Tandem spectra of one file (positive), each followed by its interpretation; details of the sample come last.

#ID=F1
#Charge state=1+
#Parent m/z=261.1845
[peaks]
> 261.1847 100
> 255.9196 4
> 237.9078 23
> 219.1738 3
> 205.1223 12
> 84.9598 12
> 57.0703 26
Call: Tentative composition C17H25O2+. A better scan would help confirm this. Retention time: 0.1 min.

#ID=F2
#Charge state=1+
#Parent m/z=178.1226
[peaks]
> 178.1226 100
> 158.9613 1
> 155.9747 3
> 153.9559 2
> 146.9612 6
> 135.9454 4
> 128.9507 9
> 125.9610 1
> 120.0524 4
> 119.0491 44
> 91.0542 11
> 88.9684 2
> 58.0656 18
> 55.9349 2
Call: Main product ions: 119.0491 C8H7O+, 58.0656 C3H8N+. Tentatively trimethyl(phenacyl)azanium, C[N+](C)(C)CC(=O)c1ccccc1 or a related isomer (C11H16NO, [M]+). Retention time: 0.1 min.
Ranked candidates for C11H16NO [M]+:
  trimethyl(phenacyl)azanium, C[N+](C)(C)CC(=O)c1ccccc1 (44%)
  other (56%)

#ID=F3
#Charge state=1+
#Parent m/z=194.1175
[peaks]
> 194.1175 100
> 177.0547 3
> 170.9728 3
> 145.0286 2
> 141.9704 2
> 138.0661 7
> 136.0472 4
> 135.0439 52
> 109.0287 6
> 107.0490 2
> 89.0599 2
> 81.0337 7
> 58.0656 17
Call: Tentatively (4-carboxyphenyl)methyl-trimethylazanium, C[N+](C)(C)Cc1ccc(C(=O)O)cc1 (C11H16NO2, [M]+). Retention time: 0.2 min.
Ranked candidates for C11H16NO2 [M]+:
  (4-carboxyphenyl)methyl-trimethylazanium, C[N+](C)(C)Cc1ccc(C(=O)O)cc1 (54%)
  (3-carboxyphenyl)methyl-trimethylazanium, C[N+](C)(C)Cc1cccc(C(=O)O)c1 (6%)
  other (40%)

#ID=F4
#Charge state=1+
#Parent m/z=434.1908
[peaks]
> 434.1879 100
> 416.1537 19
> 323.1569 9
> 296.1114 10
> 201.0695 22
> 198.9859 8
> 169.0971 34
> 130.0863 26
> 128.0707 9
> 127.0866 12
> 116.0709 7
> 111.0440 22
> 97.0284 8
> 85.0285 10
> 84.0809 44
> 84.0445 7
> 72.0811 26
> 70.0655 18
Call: Tentative composition C17H32N5O4S2+. A better scan would help confirm this. Retention time: 0.3 min.

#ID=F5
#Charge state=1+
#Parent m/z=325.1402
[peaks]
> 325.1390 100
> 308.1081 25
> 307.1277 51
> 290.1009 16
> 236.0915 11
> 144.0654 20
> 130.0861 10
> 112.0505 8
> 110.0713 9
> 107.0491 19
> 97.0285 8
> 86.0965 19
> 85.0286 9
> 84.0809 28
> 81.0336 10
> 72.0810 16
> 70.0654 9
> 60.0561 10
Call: Assigned ions: 307.1277 C15H19N2O5+, 84.0809 C5H10N+. C15H21N2O6+; most likely C15H20N2O6 as [M+H]+. No structure assigned. Retention time: 0.4 min.

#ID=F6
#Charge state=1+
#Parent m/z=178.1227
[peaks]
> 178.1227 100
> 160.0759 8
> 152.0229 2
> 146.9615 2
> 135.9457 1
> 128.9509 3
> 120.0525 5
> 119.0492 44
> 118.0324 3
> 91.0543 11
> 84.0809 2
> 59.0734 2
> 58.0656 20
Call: Ion formula C11H16NO+; adduct and structure open. A better scan would help confirm this. Retention time: 0.5 min.
Ranked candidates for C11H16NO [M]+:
  (2-formylphenyl)methyl-trimethylazanium, C[N+](C)(C)Cc1ccccc1C=O (36%)
  trimethyl(phenacyl)azanium, C[N+](C)(C)CC(=O)c1ccccc1 (21%)
  other (43%)

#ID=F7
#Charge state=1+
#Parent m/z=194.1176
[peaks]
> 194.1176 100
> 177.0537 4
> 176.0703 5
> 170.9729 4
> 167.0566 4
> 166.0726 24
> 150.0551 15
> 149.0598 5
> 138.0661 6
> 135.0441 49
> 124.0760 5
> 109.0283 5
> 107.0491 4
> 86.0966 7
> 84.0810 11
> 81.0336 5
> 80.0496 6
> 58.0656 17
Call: C11H16NO2+; most likely C11H15NO2 as [M+H]+. No structure assigned. Retention time: 0.5 min.

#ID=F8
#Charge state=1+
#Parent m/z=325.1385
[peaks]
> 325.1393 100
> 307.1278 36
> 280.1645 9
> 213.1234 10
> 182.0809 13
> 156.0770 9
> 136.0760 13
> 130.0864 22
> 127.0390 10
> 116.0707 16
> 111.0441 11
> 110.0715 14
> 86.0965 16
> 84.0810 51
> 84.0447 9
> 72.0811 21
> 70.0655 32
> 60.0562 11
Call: C15H21N2O6+; most likely C15H20N2O6 as [M+H]+. No structure assigned. A better scan would help confirm this. Retention time: 0.6 min.

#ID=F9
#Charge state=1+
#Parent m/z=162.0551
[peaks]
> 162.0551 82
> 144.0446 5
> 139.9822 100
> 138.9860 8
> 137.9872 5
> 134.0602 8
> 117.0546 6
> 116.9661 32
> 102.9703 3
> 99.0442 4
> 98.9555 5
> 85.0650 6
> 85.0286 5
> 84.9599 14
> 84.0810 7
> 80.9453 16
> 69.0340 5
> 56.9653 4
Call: Ion formula C9H8NO2+; adduct and structure open. Possibly formed in the source. Some main peaks are unassigned, so the spectrum may be mixed. Retention time: 0.6 min.

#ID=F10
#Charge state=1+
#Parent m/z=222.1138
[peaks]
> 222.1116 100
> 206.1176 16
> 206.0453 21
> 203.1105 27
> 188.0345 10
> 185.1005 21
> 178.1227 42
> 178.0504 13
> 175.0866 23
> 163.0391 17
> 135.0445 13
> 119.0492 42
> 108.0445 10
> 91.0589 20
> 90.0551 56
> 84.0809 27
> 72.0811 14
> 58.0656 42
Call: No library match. No confident formula. Low-mass fragments fit 108.0445 C6H6NO+, 90.0551 C3H8NO2+, 84.0809 C5H10N+, 72.0811 C4H10N+, 58.0656 C3H8N+. Commonly read as 84.0809 (lysine or pipecolate immonium), though other structures fit. Retention time: 0.6 min.

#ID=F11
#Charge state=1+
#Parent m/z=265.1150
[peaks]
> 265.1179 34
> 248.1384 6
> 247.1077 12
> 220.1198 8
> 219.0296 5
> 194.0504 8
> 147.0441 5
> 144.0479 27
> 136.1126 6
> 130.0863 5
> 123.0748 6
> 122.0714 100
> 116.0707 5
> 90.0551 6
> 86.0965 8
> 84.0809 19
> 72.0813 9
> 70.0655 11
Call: Tentative composition C11H18N2NaO4+. Another ion of the same compound would help confirm this. Retention time: 0.6 min.

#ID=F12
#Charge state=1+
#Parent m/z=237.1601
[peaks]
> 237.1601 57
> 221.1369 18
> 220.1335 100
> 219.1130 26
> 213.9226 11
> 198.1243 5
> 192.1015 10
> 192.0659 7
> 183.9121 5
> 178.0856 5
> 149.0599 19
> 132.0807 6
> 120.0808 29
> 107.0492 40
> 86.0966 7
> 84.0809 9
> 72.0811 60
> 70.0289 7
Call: Tentatively N-(4-aminobutyl)-3-(4-hydroxyphenyl)propanimidic acid, NCCCCNC(=O)CCc1ccc(O)cc1 (C13H20N2O2, [M+H]+). Retention time: 0.7 min.
Ranked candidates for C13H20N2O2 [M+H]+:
  N-(4-aminobutyl)-3-(4-hydroxyphenyl)propanimidic acid, NCCCCNC(=O)CCc1ccc(O)cc1 (62%)
  N-(4-aminobutyl)-3-(2-hydroxyphenyl)propanamide, NCCCCNC(=O)CCc1ccccc1O (5%)
  other (33%)

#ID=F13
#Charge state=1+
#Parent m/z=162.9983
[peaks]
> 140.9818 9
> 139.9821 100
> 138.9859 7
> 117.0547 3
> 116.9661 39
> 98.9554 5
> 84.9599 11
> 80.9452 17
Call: Reads as inorganic or metal-containing ion. Retention time: 0.7 min.

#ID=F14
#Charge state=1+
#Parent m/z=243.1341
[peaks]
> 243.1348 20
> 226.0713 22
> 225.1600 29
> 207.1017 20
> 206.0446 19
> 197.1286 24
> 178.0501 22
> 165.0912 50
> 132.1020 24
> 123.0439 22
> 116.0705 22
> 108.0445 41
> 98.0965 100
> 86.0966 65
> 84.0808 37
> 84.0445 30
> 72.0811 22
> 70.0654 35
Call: Fragments: 98.0965 C6H12N+, 86.0966 C5H12N+. C11H19N2O4+; most likely C11H18N2O4 as [M+H]+. No structure assigned. Class: Carboxylic acids and derivatives. Retention time: 0.8 min.

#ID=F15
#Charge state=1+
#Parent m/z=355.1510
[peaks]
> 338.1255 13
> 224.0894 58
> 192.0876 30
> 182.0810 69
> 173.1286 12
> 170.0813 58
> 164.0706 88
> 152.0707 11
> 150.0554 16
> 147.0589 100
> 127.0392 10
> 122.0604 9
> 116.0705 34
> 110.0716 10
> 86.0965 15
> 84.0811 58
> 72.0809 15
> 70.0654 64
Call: Tentative composition C16H23N2O7+. A better scan would help confirm this. Retention time: 0.8 min.

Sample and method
Sample origin: Mus musculus
Acquired on: Q Exactive
Preparation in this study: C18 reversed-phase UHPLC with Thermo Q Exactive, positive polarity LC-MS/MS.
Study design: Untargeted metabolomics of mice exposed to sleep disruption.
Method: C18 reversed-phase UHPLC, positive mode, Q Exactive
Strain: C57BL/6N
Treatment: sleep disruption (group not specified)
Dataset: ONR MouseStudy
Keywords: Sleep disruption
